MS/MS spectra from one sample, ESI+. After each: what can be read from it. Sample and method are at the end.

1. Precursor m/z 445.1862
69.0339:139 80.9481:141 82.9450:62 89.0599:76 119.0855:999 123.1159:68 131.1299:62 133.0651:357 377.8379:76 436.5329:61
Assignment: Likely formula C24H28O8 ([M+H]+, ion C24H29O8+). This scan alone may not settle the call. Estimated probability 0.71. RT 3.2 min.
Fragment ions: 69.0339 = C4H5O+; 89.0599 = C4H9O2+; 119.0855 = C9H11+; 133.0651 = C9H9O+

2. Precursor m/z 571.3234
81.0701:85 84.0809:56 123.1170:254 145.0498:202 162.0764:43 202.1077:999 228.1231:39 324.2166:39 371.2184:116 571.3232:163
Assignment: Candidate ion formulas, none certain: C28H47N2O10+, score 0.60. If C28H47N2O10+: peaks explained: 371.2184 C18H31N2O6+, 202.1077 C9H16NO4+, 162.0764 C6H12NO4+, 145.0498 C6H9O4+, 123.1170 C9H15+, 84.0809 C5H10N+, 81.0701 C6H9+. RT 3.2 min.

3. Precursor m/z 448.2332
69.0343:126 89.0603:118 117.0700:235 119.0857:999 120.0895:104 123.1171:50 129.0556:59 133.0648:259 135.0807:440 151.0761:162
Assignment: Best ion formula, uncertain: C24H34NO7+. Estimated probability 0.68. RT 3.2 min.
Fragment ions: 69.0343 = C4H5O+; 117.0700 = C9H9+; 119.0857 = C9H11+; 123.1171 = C9H15+; 129.0556 = C6H9O3+; 133.0648 = C9H9O+; 135.0807 = C9H11O+; 151.0761 = C9H11O2+

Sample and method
MS platform: Q Exactive
Study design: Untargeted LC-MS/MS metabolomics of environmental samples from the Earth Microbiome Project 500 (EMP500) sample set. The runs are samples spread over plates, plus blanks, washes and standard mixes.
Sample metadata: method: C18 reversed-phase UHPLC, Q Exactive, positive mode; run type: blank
Title: EMP 500 Metabolomics
